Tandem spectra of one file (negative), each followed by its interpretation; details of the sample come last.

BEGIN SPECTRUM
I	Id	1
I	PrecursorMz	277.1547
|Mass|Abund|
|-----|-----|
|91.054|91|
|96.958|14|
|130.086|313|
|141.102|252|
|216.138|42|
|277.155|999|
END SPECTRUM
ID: Tentatively H-Phe-Leu-OH, CC(C)CC(NC(=O)C(N)Cc1ccccc1)C(=O)O or a related isomer (C15H22N2O3, [M-H]-). Class: Carboxylic acids and derivatives. Confidence 0.68. Eluted at 341 s. Energy setting: 30.
Peak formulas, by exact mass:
- 91.054 = C7H7-
- 130.086 = C6H12NO2-
- 141.102 = C7H13N2O-
- 216.138 = C14H18NO-
- 277.155 = precursor
Possible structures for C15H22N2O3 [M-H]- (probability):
- H-Phe-Leu-OH, CC(C)CC(NC(=O)C(N)Cc1ccccc1)C(=O)O 0.18
- Phenylalanylisoleucine, CCC(C)C(NC(=O)C(N)Cc1ccccc1)C(=O)O 0.12
- not listed 0.70

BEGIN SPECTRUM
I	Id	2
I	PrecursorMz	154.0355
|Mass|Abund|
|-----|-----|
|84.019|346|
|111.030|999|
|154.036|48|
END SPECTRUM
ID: Likely formula C4H5N5O2 ([M-H]-, ion C4H4N5O2-). This scan alone may not settle the call. Confidence 0.83. Eluted at 350 s. Energy setting: 30.

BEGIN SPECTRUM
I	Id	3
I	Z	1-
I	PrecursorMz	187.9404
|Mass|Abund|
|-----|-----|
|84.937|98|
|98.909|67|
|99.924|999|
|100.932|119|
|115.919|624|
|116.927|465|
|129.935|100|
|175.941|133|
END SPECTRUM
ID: Likely inorganic or metal-containing ion. Confidence 0.80. Eluted at 341 s. Energy setting: 30.

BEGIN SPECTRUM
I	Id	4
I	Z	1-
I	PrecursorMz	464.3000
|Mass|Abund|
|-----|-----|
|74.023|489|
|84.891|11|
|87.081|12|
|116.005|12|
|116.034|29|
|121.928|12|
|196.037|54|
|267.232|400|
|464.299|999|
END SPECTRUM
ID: Likely glycocholic acid, CC(CCC(=O)NCC(=O)O)C1CCC2C3C(O)CC4CC(O)CCC4(C)C3CC(O)C12C or a close isomer (C26H43NO6, [M-H]-). Confidence 0.85. Eluted at 354 s. Energy setting: 30.
Peak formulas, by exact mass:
- 74.023 = C2H4NO2-
- 116.034 = C4H6NO3-
- 196.037 = C9H8O5-•
- 267.232 = C17H31O2-
- 464.299 = precursor
Possible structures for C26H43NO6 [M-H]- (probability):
- CC(CCC(=O)NCC(=O)O)C1CCC2C3CC(O)C4CC(O)CCC4(C)C3CC(O)C12C 0.07
- glycohyocholic acid, CC(CCC(=O)NCC(=O)O)C1CCC2C3C(O)C(O)C4CC(O)CCC4(C)C3CCC12C 0.05
- CC(CCC(=O)NCC(=O)O)C1CCC2C3(O)CCC4CC(O)CCC4(C)C3CC(O)C12C 0.04
- glycocholic acid, CC(CCC(=O)NCC(=O)O)C1CCC2C3C(O)CC4CC(O)CCC4(C)C3CC(O)C12C 0.04
- not listed 0.80

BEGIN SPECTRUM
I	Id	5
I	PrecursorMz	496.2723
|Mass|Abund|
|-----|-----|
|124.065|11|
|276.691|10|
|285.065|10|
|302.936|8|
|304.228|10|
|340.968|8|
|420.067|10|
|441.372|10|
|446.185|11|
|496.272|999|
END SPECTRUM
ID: Best ion formula, uncertain: C26H42NO6S-. This ion alone may not settle the call. Eluted at 342 s. Energy setting: 30.

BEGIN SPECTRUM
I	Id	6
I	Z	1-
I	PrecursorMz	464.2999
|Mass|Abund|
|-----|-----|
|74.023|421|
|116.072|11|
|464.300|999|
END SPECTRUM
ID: Likely glycocholic acid, CC(CCC(=O)NCC(=O)O)C1CCC2C3C(O)CC4CC(O)CCC4(C)C3CC(O)C12C or a close isomer (C26H43NO6, [M-H]-). Class: Steroids and steroid derivatives. Confidence 0.83. Eluted at 361 s. Energy setting: 30.
Peak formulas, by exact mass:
- 74.023 = C2H4NO2-
- 464.300 = precursor
Possible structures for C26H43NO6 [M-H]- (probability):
- glycohyocholic acid, CC(CCC(=O)NCC(=O)O)C1CCC2C3C(O)C(O)C4CC(O)CCC4(C)C3CCC12C 0.10
- glycocholic acid, CC(CCC(=O)NCC(=O)O)C1CCC2C3C(O)CC4CC(O)CCC4(C)C3CC(O)C12C 0.07
- CC(CCC(=O)NCC(=O)O)C1CCC2C3(O)CCC4CC(O)CCC4(C)C3CC(O)C12C 0.05
- CC(CCC(=O)NCC(=O)O)C1CCC2C3CC(O)C4CC(O)CCC4(C)C3CC(O)C12C 0.03
- not listed 0.75

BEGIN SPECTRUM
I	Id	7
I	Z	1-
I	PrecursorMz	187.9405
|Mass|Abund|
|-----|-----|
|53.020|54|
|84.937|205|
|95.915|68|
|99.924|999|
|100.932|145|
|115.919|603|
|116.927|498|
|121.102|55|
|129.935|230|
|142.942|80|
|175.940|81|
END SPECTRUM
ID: Likely inorganic or metal-containing ion. Confidence 0.80. Eluted at 349 s. Energy setting: 30.

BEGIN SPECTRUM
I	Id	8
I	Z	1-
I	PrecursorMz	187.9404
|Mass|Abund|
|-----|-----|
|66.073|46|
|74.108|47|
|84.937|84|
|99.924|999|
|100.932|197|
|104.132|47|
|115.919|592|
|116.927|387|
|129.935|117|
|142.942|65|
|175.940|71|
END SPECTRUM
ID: Likely inorganic or metal-containing ion. Confidence 0.80. Eluted at 356 s. Energy setting: 30.

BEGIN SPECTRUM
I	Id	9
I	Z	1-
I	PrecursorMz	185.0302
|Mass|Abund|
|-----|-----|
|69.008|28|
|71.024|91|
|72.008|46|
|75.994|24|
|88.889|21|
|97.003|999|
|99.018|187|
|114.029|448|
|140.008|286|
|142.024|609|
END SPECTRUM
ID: Best ion formula, uncertain: C5H5N4O4-. Confidence 0.80. Eluted at 356 s. Energy setting: 30.
Peak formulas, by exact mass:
- 71.024 = C2H3N2O-
- 72.008 = C2H2NO2-
- 97.003 = C3HN2O2-
- 99.018 = C3H3N2O2-
- 114.029 = C3H4N3O2-
- 140.008 = C4H2N3O3-
- 142.024 = C4H4N3O3-

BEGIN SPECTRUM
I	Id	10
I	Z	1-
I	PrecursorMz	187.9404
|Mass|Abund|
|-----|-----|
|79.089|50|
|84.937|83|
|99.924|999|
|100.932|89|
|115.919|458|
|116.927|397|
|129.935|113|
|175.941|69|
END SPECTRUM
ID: Likely inorganic or metal-containing ion. Confidence 0.80. Eluted at 353 s. Energy setting: 30.

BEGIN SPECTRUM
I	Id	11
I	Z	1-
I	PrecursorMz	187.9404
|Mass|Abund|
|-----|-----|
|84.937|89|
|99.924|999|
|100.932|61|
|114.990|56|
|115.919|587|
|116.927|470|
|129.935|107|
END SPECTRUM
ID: Likely inorganic or metal-containing ion. Confidence 0.80. Eluted at 345 s. Energy setting: 30.

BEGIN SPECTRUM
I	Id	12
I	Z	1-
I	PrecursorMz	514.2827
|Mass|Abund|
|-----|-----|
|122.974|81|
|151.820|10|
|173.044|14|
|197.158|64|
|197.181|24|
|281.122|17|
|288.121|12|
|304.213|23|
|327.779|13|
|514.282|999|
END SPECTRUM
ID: Best ion formula, uncertain: C26H44NO7S-. This scan alone may not settle the call. Eluted at 349 s. Energy setting: 30.

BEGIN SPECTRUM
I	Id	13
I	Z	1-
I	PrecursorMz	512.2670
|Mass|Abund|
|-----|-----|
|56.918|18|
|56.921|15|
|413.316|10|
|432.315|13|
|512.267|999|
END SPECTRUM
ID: Best ion formula, uncertain: C26H42NO7S-. Eluted at 363 s. Energy setting: 30.

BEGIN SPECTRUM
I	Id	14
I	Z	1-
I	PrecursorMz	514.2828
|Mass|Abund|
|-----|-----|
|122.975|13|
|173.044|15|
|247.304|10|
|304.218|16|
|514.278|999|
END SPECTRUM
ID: Best ion formula, uncertain: C26H44NO7S-. Confidence 0.52. Eluted at 360 s. Energy setting: 30.
Peak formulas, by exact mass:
- 122.975 = C2H3O4S-
- 173.044 = C7H9O5-
- 304.218 = C23H28-•
- 514.278 = precursor
Possible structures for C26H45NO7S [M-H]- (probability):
- Taurocholic acid, CC(CCC(=O)NCCS(=O)(=O)O)C1CCC2C3C(O)CC4CC(O)CCC4(C)C3CC(O)C12C 0.34
- not listed 0.66

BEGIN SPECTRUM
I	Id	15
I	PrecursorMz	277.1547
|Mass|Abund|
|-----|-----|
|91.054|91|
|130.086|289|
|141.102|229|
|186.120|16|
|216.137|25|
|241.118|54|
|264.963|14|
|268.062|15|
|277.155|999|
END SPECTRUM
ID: Tentatively H-Phe-Leu-OH, CC(C)CC(NC(=O)C(N)Cc1ccccc1)C(=O)O or a related isomer (C15H22N2O3, [M-H]-). Class: Carboxylic acids and derivatives. Confidence 0.67. Eluted at 345 s. Energy setting: 30.
Peak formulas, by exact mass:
- 91.054 = C7H7-
- 130.086 = C6H12NO2-
- 141.102 = C7H13N2O-
- 216.137 = C14H18NO-
- 277.155 = precursor
Possible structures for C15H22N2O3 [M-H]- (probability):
- H-Phe-Leu-OH, CC(C)CC(NC(=O)C(N)Cc1ccccc1)C(=O)O 0.18
- Phenylalanylisoleucine, CCC(C)C(NC(=O)C(N)Cc1ccccc1)C(=O)O 0.12
- not listed 0.70

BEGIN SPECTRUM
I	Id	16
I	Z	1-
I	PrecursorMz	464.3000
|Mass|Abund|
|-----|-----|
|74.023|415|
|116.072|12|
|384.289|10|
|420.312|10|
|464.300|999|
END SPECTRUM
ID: Likely glycocholic acid, CC(CCC(=O)NCC(=O)O)C1CCC2C3C(O)CC4CC(O)CCC4(C)C3CC(O)C12C or a close isomer (C26H43NO6, [M-H]-). Class: Steroids and steroid derivatives. Confidence 0.83. Eluted at 357 s. Energy setting: 30.
Peak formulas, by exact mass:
- 74.023 = C2H4NO2-
- 464.300 = precursor
Possible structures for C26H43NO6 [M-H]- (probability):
- glycohyocholic acid, CC(CCC(=O)NCC(=O)O)C1CCC2C3C(O)C(O)C4CC(O)CCC4(C)C3CCC12C 0.10
- glycocholic acid, CC(CCC(=O)NCC(=O)O)C1CCC2C3C(O)CC4CC(O)CCC4(C)C3CC(O)C12C 0.07
- CC(CCC(=O)NCC(=O)O)C1CCC2C3(O)CCC4CC(O)CCC4(C)C3CC(O)C12C 0.05
- CC(CCC(=O)NCC(=O)O)C1CCC2C3CC(O)C4CC(O)CCC4(C)C3CC(O)C12C 0.03
- not listed 0.75

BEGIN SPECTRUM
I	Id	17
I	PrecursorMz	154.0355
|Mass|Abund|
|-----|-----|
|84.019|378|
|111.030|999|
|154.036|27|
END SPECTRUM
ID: Likely formula C4H5N5O2 ([M-H]-, ion C4H4N5O2-). This scan alone may not settle the call. Confidence 0.83. Eluted at 357 s. Energy setting: 30.

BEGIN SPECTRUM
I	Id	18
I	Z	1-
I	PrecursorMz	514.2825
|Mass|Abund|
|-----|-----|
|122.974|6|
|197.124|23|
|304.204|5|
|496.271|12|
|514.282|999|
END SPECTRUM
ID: Best ion formula, uncertain: C26H44NO7S-. Confidence 0.68. Eluted at 352 s. Energy setting: 30.
Peak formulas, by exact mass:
- 122.974 = C2H3O4S-
- 496.271 = C26H42NO6S-
- 514.282 = precursor

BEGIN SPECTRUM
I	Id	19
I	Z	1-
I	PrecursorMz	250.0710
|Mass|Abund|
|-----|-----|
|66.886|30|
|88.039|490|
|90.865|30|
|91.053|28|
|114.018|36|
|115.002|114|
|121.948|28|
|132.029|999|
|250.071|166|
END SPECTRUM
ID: Likely Phenylacetylaspartic acid, O=C(O)CC(NC(=O)Cc1ccccc1)C(=O)O (C12H13NO5, [M-H]-). Class: Carboxylic acids and derivatives. Confidence 0.85. Eluted at 350 s. Energy setting: 30.
Peak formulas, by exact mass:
- 88.039 = C3H6NO2-
- 115.002 = C4H3O4-
- 132.029 = C4H6NO4-
- 250.071 = precursor
Possible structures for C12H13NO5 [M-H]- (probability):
- Phenylacetylaspartic acid, O=C(O)CC(NC(=O)Cc1ccccc1)C(=O)O 0.85
- not listed 0.15

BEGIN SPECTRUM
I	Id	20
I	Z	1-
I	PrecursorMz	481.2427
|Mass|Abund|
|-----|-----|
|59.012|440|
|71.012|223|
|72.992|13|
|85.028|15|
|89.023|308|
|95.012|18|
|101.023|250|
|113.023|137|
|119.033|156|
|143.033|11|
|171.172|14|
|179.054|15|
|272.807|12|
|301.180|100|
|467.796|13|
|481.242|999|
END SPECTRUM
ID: Likely formula C25H38O9 ([M-H]-, ion C25H37O9-). Confidence 0.94. Eluted at 356 s. Energy setting: 30.
Peak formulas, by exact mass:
- 71.012 = C3H3O2-
- 89.023 = C3H5O3-
- 95.012 = C5H3O2-
- 101.023 = C4H5O3-
- 113.023 = C5H5O3-
- 119.033 = C4H7O4-
- 481.242 = precursor
Possible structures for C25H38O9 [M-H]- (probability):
- 2-Glucopyranosylatractyligenin, C=C1C2CCC3C4(C)CC(OC5OC(CO)C(O)C(O)C5O)CC(C(=O)O)C4CCC3(C2)C1O 0.17
- Fraxinuacidoside, CC1=CC(C2=C(C)CCC(OC3OC(CO)C(O)C(O)C3O)C2(C)C)C(C=C(C)C(=O)O)OC1 0.11
- not listed 0.72

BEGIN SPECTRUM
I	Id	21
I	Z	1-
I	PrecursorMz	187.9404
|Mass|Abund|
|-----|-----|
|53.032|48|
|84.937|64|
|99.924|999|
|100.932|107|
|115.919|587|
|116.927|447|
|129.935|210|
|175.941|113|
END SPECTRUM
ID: Likely inorganic or metal-containing ion. Confidence 0.80. Eluted at 360 s. Energy setting: 30.

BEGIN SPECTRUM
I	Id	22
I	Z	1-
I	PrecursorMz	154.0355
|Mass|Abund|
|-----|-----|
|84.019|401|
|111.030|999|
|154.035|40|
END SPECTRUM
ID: Likely formula C4H5N5O2 ([M-H]-, ion C4H4N5O2-). This scan alone may not settle the call. Confidence 0.83. Eluted at 346 s. Energy setting: 30.

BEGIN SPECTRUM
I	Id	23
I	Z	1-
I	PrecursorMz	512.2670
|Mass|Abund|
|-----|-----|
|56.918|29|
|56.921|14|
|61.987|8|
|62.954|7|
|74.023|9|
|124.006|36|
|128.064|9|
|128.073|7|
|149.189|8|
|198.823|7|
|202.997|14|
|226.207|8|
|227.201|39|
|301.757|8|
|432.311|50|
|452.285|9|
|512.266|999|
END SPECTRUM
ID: Best ion formula, uncertain: C26H42NO7S-. This scan alone may not settle the call. Eluted at 345 s. Energy setting: 30.

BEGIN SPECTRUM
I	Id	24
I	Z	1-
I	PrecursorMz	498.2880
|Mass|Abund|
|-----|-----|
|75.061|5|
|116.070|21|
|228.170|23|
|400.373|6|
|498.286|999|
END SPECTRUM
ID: Tentatively Taurodeoxycholic acid, CC(CCC(=O)NCCS(=O)(=O)O)C1CCC2C3CCC4CC(O)CCC4(C)C3CC(O)C12C or a related isomer (C26H45NO6S, [M-H]-). Confidence 0.52. Eluted at 362 s. Energy setting: 30.
Peak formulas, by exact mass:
- 116.070 = C5H10NO2-
- 498.286 = precursor

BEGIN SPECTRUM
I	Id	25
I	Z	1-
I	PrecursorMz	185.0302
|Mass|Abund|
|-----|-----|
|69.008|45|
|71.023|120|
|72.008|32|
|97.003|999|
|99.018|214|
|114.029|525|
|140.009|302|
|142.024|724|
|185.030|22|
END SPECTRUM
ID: Best ion formula, uncertain: C5H5N4O4-. Confidence 0.80. Eluted at 363 s. Energy setting: 30.
Peak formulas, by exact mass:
- 69.008 = C2HN2O-
- 71.023 = C2H3N2O-
- 97.003 = C3HN2O2-
- 99.018 = C3H3N2O2-
- 114.029 = C3H4N3O2-
- 140.009 = C4H2N3O3-
- 142.024 = C4H4N3O3-
- 185.030 = precursor

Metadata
Organism or sample type: Homo sapiens
Instrument: Thermo Q Exactive Plus Orbitrap
Run details: time: time point 10; method: HILIC, negative mode; material: jejunum lumen supernatant; factor: Time point 10
Project: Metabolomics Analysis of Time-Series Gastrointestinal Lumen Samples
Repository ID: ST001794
